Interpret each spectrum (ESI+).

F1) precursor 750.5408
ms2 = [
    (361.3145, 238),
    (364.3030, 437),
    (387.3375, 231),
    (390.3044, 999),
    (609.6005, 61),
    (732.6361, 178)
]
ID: The ion is C43H77NO7P+. This scan alone may not settle the call. Estimated probability 0.98. Observed at 3335 s.

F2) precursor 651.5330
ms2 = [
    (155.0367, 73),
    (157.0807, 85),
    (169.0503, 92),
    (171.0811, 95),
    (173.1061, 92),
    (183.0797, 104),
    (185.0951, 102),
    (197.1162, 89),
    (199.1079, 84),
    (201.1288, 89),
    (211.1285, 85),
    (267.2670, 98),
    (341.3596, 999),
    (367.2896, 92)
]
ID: The ion is C43H71O4+. This scan alone may not settle the call. Some main peaks are unassigned, so the spectrum may be mixed. Observed at 3365 s.

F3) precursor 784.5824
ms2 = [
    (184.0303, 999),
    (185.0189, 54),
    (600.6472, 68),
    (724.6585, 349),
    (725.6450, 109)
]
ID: Tentatively the lipid PC 36:3 (C44H82NO8P, [M+H]+). This scan alone may not settle the call. Estimated probability 0.66. Observed at 3379 s.

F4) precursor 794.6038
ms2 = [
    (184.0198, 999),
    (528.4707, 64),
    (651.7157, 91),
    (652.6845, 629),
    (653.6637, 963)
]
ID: Best ion formula, uncertain: C46H85NO7P+. Some main peaks are unassigned, so the spectrum may be mixed. Observed at 3398 s.

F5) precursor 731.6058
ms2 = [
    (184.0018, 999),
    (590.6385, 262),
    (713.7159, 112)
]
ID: The ion is C41H84N2O6P+. This scan alone may not settle the call. Observed at 3336 s.

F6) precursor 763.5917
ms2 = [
    (184.0731, 999, "C5H15NO4P+"),
    (185.0767, 338),
    (186.0775, 235)
]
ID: Best ion formula, uncertain: C41H84N2O8P+. Estimated probability 0.68. Observed at 3366 s.

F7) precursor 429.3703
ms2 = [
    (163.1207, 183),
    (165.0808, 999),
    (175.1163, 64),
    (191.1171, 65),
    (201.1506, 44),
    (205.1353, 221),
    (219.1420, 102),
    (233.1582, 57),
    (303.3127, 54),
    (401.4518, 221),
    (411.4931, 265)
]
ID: Best ion formula, uncertain: C29H49O2+. This scan alone may not settle the call. Some main peaks are unassigned, so the spectrum may be mixed. Observed at 3408 s.

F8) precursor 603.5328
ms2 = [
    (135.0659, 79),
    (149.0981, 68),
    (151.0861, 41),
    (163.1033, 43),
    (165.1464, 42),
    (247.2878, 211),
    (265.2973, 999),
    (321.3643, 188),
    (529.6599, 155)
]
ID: Best ion formula, uncertain: C39H71O4+. Some main peaks are unassigned, so the spectrum may be mixed. Observed at 3393 s.

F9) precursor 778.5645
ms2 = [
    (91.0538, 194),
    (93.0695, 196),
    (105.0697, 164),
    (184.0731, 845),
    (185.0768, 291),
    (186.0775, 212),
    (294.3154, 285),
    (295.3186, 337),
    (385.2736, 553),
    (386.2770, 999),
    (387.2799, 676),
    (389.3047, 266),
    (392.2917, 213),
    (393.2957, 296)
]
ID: Fragments with one fitting formula: 105.0697 C8H9+, 93.0695 C7H9+, 91.0538 C7H7+. Possible markers: 91.0538 (benzyl or tropylium). Observed at 3456 s.

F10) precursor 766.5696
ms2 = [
    (183.9914, 999, "C7H5O4P+•"),
    (526.4079, 119),
    (625.6148, 210),
    (723.5750, 47)
]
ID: Tentatively the lipid PC 36:3 (C44H82NO8P, [M+H-H2O]+). This scan alone may not settle the call. Estimated probability 0.67. Observed at 3416 s.

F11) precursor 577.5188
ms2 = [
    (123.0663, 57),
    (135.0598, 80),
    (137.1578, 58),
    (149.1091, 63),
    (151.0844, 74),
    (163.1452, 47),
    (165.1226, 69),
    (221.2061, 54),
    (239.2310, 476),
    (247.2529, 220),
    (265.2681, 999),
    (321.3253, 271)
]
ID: The ion is C37H69O4+. This scan alone may not settle the call. Some main peaks are unassigned, so the spectrum may be mixed. Observed at 3358 s.

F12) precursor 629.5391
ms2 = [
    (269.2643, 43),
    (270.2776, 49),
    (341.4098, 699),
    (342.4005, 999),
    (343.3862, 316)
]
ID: Best ion formula, uncertain: C41H71O4+. What was isolated is the M+2 isotope of that ion. Observed at 3405 s.

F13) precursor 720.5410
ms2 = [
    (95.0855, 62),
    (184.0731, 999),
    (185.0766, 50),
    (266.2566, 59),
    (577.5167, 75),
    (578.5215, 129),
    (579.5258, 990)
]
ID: Neutral losses: C2H8NO4P to 579.5258. Fragments with one fitting formula: 95.0855 C7H11+. Observed at 3363 s.

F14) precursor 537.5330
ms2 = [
    (281.2953, 195, "C18H37N2+"),
    (282.2788, 999, "C18H36NO+"),
    (299.3055, 250, "C18H39N2O+")
]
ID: [M+H]+ of C34H68N2O2; probably N-[2-(hexadecanoylamino)ethyl]hexadecanamide, CCCCCCCCCCCCCCCC(=O)NCCNC(=O)CCCCCCCCCCCCCCC or a near isomer. Estimated probability 0.73. Observed at 3430 s.
Candidates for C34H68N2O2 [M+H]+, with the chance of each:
  73% N-[2-(hexadecanoylamino)ethyl]hexadecanamide, CCCCCCCCCCCCCCCC(=O)NCCNC(=O)CCCCCCCCCCCCCCC
  4% 2-hexyl-N-[2-(2-hexyldecanoylamino)ethyl]decanamide, CCCCCCCCC(CCCCCC)C(=O)NCCNC(=O)C(CCCCCC)CCCCCCCC
  23% something else

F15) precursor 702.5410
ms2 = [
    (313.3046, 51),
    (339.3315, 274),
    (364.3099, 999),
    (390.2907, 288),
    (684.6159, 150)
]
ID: The ion is C39H77NO7P+. This scan alone may not settle the call. Estimated probability 0.97. Observed at 3463 s.

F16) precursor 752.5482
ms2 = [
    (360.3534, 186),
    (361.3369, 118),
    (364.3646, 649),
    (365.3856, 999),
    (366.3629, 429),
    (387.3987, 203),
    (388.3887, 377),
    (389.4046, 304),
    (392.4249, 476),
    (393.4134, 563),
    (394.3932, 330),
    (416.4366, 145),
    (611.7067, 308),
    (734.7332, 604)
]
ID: The ion is C43H77NO7P+. What was isolated is the M+2 isotope of that ion. Observed at 3401 s.

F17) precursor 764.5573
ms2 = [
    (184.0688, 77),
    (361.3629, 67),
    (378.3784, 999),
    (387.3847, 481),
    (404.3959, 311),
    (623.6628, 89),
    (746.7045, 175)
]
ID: Best ion formula, uncertain: C44H79NO7P+. Some main peaks are unassigned, so the spectrum may be mixed. Observed at 3437 s.

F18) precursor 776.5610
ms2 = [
    (184.0061, 175),
    (387.3089, 320),
    (390.2784, 999, "C27H36NO+"),
    (758.6251, 138)
]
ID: Best ion formula, uncertain: C45H79NO7P+. This scan alone may not settle the call. Estimated probability 0.80. Observed at 3425 s.

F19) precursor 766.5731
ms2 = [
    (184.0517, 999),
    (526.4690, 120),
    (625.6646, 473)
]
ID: Likely the lipid PC 36:3 (C44H82NO8P, [M+H-H2O]+). Estimated probability 0.76. Observed at 3353 s.

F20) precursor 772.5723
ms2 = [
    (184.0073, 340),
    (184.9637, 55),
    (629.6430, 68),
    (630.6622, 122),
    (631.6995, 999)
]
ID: Best ion formula, uncertain: C43H81NO8P+. What was isolated is the M+2 isotope of that ion. Observed at 3471 s.

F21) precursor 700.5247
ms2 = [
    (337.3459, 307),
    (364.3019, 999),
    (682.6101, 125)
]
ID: The ion is C39H75NO7P+. This scan alone may not settle the call. Observed at 3337 s.

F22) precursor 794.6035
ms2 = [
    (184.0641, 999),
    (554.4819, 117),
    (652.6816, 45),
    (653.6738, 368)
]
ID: Likely the lipid PC 38:3 (C46H86NO8P, [M+H-H2O]+). Estimated probability 0.75. Observed at 3460 s.

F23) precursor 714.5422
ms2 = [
    (337.3390, 259),
    (378.3377, 999, "C24H44NO2+"),
    (696.6615, 105)
]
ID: The ion is C40H77NO7P+. This scan alone may not settle the call. Estimated probability 0.97. Observed at 3438 s.

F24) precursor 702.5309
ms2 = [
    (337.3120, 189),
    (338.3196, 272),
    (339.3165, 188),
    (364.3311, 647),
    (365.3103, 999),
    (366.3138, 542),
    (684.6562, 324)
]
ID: Best ion formula, uncertain: C39H75NO7P+. What was isolated is the M+2 isotope of that ion. Observed at 3347 s.

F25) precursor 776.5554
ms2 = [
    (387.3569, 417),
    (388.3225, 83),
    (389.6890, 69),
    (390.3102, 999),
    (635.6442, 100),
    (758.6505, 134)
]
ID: Best ion formula, uncertain: C45H79NO7P+. Observed at 3357 s.

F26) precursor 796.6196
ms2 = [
    (184.0274, 999, "C8H9O3P+•"),
    (185.0191, 124),
    (555.5163, 68),
    (654.7086, 132),
    (655.7326, 194)
]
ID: Best ion formula, uncertain: C46H87NO7P+. Estimated probability 0.72. Observed at 3435 s.

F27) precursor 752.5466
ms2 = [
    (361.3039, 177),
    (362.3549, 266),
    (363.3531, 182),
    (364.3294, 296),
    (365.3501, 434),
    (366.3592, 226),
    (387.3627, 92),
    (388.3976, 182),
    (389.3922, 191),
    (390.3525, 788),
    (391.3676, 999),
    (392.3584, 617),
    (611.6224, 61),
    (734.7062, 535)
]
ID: Best ion formula, uncertain: C43H77NO7P+. What was isolated is the M+2 isotope of that ion. Observed at 3339 s.

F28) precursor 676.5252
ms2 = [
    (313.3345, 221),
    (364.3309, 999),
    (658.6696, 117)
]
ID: The ion is C37H75NO7P+. This scan alone may not settle the call. Observed at 3453 s.

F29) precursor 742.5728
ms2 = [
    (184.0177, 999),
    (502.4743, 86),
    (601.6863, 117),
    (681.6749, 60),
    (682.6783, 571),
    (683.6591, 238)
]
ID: Best ion formula, uncertain: C42H81NO7P+. This scan alone may not settle the call. Some main peaks are unassigned, so the spectrum may be mixed. Observed at 3454 s.

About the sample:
Source: Papio anubis
MS platform: LTQ Orbitrap Velos (Thermo Scientific)
Sample: material: fetal cardiac tissue
Data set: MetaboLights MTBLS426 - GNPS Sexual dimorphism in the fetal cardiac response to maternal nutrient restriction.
